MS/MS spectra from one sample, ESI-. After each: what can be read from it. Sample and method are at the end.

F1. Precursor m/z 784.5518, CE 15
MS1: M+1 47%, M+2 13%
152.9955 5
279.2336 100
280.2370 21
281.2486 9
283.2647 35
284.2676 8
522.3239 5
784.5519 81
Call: Tentative composition C43H79NO9P-. tR 804 s.
Peak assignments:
- 784.5519: precursor
- 283.2647: C18H35O2-
- 281.2486: C18H33O2-
- 279.2336: C18H31O2-
- 152.9955: C3H6O5P-

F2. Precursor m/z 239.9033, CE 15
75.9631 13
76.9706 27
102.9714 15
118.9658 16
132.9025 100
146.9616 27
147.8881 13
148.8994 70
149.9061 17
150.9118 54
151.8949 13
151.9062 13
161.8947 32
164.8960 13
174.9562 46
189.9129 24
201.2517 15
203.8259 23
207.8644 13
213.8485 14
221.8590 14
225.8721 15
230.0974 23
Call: Tentative composition C6HCl3NO3-. Much of the strong signal is not assigned to this ion. tR 829 s.

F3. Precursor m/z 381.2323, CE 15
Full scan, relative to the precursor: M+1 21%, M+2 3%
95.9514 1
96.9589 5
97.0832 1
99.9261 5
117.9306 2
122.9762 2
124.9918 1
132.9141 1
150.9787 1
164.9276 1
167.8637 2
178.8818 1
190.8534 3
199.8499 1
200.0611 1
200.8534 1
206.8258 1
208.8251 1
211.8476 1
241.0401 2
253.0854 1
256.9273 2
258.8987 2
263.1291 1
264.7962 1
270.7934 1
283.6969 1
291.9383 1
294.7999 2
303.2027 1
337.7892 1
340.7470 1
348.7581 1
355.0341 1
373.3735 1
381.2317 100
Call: Tentative composition C18H37O6S-. tR 813 s.

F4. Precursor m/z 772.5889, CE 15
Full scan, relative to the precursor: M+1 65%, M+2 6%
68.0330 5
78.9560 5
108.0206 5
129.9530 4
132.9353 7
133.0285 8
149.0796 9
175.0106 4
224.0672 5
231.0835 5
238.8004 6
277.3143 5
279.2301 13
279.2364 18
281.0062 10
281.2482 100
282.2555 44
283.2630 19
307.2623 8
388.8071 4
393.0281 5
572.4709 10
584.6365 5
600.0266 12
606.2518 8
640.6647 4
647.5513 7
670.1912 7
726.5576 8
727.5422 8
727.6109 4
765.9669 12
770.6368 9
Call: Tentative composition C43H83NO8P-. The call may need more than this one scan. tR 784 s.

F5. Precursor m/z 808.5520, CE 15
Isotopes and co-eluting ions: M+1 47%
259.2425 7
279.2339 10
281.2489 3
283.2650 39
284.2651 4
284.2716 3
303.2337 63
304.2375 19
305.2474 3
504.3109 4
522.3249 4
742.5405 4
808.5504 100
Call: Ion C45H79NO9P-, likely [M-H]- of C45H80NO9P; structure open. tR 797 s.
Ranked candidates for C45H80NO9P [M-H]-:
- CCCCCCC=CCC=CCC=CCC=CCCC(=O)OC(COC(=O)CCCCCCCCCCCCCCCCC)COP(=O)(O)OCC(N)C(C)=O, p=18%
- CCCCCC=CCC=CCC=CCC=CCCCC(=O)OC(COC(=O)CCCCCCCCCCCCCCCCC)COP(=O)(O)OCCNC(C)=O (in silico), p=6%
- other, p=76%
Peak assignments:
- 808.5504: precursor
- 742.5405: C41H77NO8P-
- 504.3109: C25H47NO7P-
- 303.2337: C20H31O2-
- 283.2650: C18H35O2-
- 281.2489: C18H33O2-
- 279.2339: C18H31O2-
- 259.2425: C19H31-

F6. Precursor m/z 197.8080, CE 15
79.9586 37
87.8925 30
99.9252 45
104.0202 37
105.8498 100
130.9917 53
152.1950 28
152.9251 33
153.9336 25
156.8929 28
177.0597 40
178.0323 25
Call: Reads as inorganic or metal-containing ion. A better scan would help confirm this. tR 814 s.

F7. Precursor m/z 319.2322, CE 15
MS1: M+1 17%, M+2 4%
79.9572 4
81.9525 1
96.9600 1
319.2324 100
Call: Tentative composition C17H35O3S-. tR 794 s.
Ranked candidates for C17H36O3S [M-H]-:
- heptadecane-1-sulfonic acid, CCCCCCCCCCCCCCCCCS(=O)(=O)O, p=42%
- other, p=58%

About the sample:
Acquired on: Waters SYNAPT G2-S
